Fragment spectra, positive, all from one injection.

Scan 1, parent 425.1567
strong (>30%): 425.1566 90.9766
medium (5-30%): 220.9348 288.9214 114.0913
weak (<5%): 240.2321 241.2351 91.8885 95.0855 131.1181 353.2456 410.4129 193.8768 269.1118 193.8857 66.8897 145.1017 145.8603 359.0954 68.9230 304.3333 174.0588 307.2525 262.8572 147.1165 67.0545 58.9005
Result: Ion formula probably C22H26NaO7+. A better scan would help confirm this. Observed at 4.2 min.

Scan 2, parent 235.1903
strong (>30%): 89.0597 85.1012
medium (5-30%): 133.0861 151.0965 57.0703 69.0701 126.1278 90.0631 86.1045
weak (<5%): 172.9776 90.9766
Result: [M+H]+ of C12H26O4; best candidate, uncertain: 2-[2-(2-hexoxyethoxy)ethoxy]ethanol, CCCCCCOCCOCCOCCO. Confidence 0.54. Observed at 3.9 min.
Candidates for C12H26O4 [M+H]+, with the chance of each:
  0.54 2-[2-(2-hexoxyethoxy)ethoxy]ethanol, CCCCCCOCCOCCOCCO
  0.11 2-[2-[2-(4-methylpentoxy)ethoxy]ethoxy]ethanol, CC(C)CCCOCCOCCOCCO
  0.03 CCC(C)CCOCCOCCOCCO (in silico)
  0.32 other
Peak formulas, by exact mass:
  57.0703: C4H9+ (C8H18O4 lost)
  69.0701: C5H9+ (C7H18O4 lost)
  85.1012: C6H13+ (C6H14O4 lost)
  89.0597: C4H9O2+ (C8H18O2 lost)
  133.0861: C6H13O3+ (C6H14O lost)
  151.0965: C6H15O4+ (C6H12 lost)

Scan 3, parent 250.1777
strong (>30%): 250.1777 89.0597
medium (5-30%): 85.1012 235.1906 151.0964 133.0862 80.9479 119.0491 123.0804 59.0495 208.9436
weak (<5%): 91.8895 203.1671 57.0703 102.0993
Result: [M+Na]+ of C13H25NO2; a weak lead is 13-aminotridec-8-enoic acid, NCCCCC=CCCCCCCC(=O)O or something close to it. This ion alone may not settle the call. Confidence 0.62. Observed at 4.0 min.
Peak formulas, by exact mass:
  57.0703: C4H9+ (C9H16NNaO2 lost)
  59.0495: C3H7O+ (C10H18NNaO lost)
  85.1012: C6H13+ (C7H12NNaO2 lost)
  123.0804: C8H11O+ (C5H14NNaO lost)
  250.1777: C13H25NNaO2+ precursor

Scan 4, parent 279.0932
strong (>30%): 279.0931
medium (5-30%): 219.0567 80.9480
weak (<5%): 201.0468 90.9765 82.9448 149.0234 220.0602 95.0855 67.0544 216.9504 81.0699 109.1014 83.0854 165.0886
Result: Ion formula probably C18H16OP+. Observed at 4.2 min.

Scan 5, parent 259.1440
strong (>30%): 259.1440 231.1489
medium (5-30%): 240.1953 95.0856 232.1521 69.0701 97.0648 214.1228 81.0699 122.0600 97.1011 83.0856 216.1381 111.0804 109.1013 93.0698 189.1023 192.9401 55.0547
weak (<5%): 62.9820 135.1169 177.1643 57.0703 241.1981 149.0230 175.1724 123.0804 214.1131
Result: Ion formula probably C15H19N2O2+. Confidence 0.57. Observed at 4.1 min.
Peak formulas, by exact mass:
  55.0547: C4H7+
  57.0703: C4H9+
  69.0701: C5H9+ (C10H10N2O2 lost)
  81.0699: C6H9+ (C9H10N2O2 lost)
  83.0856: C6H11+ (C9H8N2O2 lost)
  93.0698: C7H9+ (C8H10N2O2 lost)
  95.0856: C7H11+ (C8H8N2O2 lost)
  97.0648: C6H9O+ (C9H10N2O lost)
  97.1011: C7H13+ (C8H6N2O2 lost)
  109.1013: C8H13+ (C7H6N2O2 lost)
  111.0804: C7H11O+ (C8H8N2O lost)
  122.0600: C7H8NO+ (C8H11NO lost)
  123.0804: C8H11O+ (C7H8N2O lost)
  135.1169: C10H15+ (C5H4N2O2 lost)
  189.1023: C11H13N2O+ (C4H6O lost)
  214.1228: C14H16NO+ (CH3NO lost)
  216.1381: C14H18NO+ (HNCO lost)
  231.1489: C14H19N2O+ (CO lost)
  259.1440: C15H19N2O2+ precursor

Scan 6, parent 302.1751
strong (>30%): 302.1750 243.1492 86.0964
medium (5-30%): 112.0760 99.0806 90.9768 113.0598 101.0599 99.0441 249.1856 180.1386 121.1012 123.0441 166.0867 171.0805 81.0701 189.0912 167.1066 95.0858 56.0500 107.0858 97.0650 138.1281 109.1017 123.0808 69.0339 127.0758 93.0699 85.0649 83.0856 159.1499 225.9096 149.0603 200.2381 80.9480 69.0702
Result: Ion C18H24NO3+, likely [M+H]+ of C18H23NO3; structure open. Confidence 0.72. Observed at 4.0 min.
Candidates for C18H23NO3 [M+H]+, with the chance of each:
  0.19 O=C(C=CC=CCCc1ccc(O)c(O)c1)N1CCCCC1 (in silico)
  0.81 other
Peak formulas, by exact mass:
  56.0500: C3H6N+
  69.0339: C4H5O+
  69.0702: C5H9+
  81.0701: C6H9+
  83.0856: C6H11+
  85.0649: C5H9O+
  86.0964: C5H12N+
  93.0699: C7H9+
  95.0858: C7H11+
  97.0650: C6H9O+
  99.0441: C5H7O2+
  99.0806: C6H11O+
  101.0599: C5H9O2+
  107.0858: C8H11+ (C10H13NO3 lost)
  109.1017: C8H13+ (C10H11NO3 lost)
  112.0760: C6H10NO+ (C12H14O2 lost)
  113.0598: C6H9O2+ (C12H15NO lost)
  121.1012: C9H13+ (C9H11NO3 lost)
  123.0441: C7H7O2+ (C11H17NO lost)
  123.0808: C8H11O+ (C10H13NO2 lost)
  127.0758: C7H11O2+ (C11H13NO lost)
  138.1281: C9H16N+ (C9H8O3 lost)
  149.0603: C9H9O2+ (C9H15NO lost)
  166.0867: C9H12NO2+ (C9H12O lost)
  167.1066: C10H15O2+ (C8H9NO lost)
  171.0805: C12H11O+ (C6H13NO2 lost)
  180.1386: C11H18NO+ (C7H6O2 lost)
  189.0912: C12H13O2+ (C6H11NO lost)
  302.1750: C18H24NO3+ precursor

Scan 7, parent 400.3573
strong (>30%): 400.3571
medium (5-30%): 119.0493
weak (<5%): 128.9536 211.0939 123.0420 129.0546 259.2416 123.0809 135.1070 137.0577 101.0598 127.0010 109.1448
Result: Ion formula probably C27H46NO+. Observed at 3.9 min.

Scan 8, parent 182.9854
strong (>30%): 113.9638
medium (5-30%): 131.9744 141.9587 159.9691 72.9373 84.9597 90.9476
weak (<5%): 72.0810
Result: Reads as inorganic or metal-containing ion. Confidence 0.80. Observed at 4.1 min.

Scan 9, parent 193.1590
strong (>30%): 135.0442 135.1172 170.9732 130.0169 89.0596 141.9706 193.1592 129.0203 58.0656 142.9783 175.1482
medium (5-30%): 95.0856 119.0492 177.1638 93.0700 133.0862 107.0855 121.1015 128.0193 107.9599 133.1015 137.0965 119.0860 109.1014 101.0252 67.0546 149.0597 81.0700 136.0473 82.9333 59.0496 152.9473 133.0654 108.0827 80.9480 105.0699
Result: Ion formula probably C13H21O+. Possibly formed in the source. Much of the strong signal is not assigned to this ion. Observed at 4.1 min.

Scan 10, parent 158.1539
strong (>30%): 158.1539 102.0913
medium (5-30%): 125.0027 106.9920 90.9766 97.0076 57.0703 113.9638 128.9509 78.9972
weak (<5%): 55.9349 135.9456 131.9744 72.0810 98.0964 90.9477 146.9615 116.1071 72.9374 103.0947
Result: Composition C9H20NO+; not identified further. Observed at 4.1 min.

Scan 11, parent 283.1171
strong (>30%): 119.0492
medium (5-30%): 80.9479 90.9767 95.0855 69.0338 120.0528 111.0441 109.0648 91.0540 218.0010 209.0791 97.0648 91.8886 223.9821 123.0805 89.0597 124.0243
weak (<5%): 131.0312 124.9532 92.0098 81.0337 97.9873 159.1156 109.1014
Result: Ion C14H19O6+, likely [M+H]+ of C14H18O6; structure open. Confidence 0.77. Observed at 4.1 min.
Peak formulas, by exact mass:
  69.0338: C4H5O+
  81.0337: C5H5O+
  89.0597: C4H9O2+ (C10H10O4 lost)
  91.0540: C7H7+ (C7H12O6 lost)
  95.0855: C7H11+ (C7H8O6 lost)
  97.0648: C6H9O+ (C8H10O5 lost)
  109.0648: C7H9O+ (C7H10O5 lost)
  109.1014: C8H13+ (C6H6O6 lost)
  111.0441: C6H7O2+ (C8H12O4 lost)
  119.0492: C8H7O+ (C6H12O5 lost)
  123.0805: C8H11O+ (C6H8O5 lost)

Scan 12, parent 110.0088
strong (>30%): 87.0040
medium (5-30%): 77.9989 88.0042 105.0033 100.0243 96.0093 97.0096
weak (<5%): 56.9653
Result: Probably not a sample metabolite as such: magnesium adduct ion, MgC3H4NO2+. Confidence 0.94. Observed at 3.9 min.

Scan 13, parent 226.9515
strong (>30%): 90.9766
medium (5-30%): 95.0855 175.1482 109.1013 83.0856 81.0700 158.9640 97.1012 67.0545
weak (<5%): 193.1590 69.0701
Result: Probably not a sample metabolite as such: salt cluster ion, C3HO4F3Na3+. Confidence 0.95. Observed at 4.0 min.

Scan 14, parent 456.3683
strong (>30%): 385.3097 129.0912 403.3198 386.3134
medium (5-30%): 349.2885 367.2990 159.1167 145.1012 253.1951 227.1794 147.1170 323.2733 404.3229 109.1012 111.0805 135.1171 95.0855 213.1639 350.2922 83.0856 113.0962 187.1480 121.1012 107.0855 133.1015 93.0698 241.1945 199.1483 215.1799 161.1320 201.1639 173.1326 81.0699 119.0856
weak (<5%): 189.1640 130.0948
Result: [M+NH4]+ of C26H46O5; a weak lead is CC(O)C(O)CCC(C)C1CCC2C3C(O)CC4CC(O)CCC4(C)C3CC(O)C12C or something close to it. Confidence 0.52. Observed at 4.1 min.
Candidates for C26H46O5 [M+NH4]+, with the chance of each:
  0.22 CC(O)C(O)CCC(C)C1CCC2C3C(O)CC4CC(O)CCC4(C)C3CC(O)C12C
  0.13 CC(CCC(O)CCO)C1CCC2C3C(O)CC4CC(O)CCC4(C)C3CC(O)C12C
  0.65 other
Peak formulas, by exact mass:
  81.0699: C6H9+
  83.0856: C6H11+
  93.0698: C7H9+
  95.0855: C7H11+
  107.0855: C8H11+
  109.1012: C8H13+
  111.0805: C7H11O+
  113.0962: C7H13O+
  119.0856: C9H11+
  121.1012: C9H13+
  129.0912: C7H13O2+
  133.1015: C10H13+
  135.1171: C10H15+
  145.1012: C11H13+
  147.1170: C11H15+
  159.1167: C12H15+
  161.1320: C12H17+
  173.1326: C13H17+
  187.1480: C14H19+
  189.1640: C14H21+
  199.1483: C15H19+
  201.1639: C15H21+
  213.1639: C16H21+
  215.1799: C16H23+
  227.1794: C17H23+
  241.1945: C18H25+
  323.2733: C24H35+ (C2H15NO5 lost)
  367.2990: C26H39O+ (H11NO4 lost)
  385.3097: C26H41O2+ (H9NO3 lost)
  403.3198: C26H43O3+ (2 H2O + NH3 lost)

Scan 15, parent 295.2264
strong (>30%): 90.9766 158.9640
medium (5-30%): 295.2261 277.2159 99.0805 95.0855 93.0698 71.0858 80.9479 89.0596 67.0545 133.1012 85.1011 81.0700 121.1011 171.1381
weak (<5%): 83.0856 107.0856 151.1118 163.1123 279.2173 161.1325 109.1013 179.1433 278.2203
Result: Ion C18H31O3+, likely [M+H]+ of C18H30O3; structure open. Much of the strong signal is not assigned to this ion. Observed at 4.1 min.

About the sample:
Sample origin: Homo sapiens
MS platform: Q Exactive
Sample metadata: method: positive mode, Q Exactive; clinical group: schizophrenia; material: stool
Study: Schizophrenia and aging study
Tags: Metabolomics, Stool, LC/MS
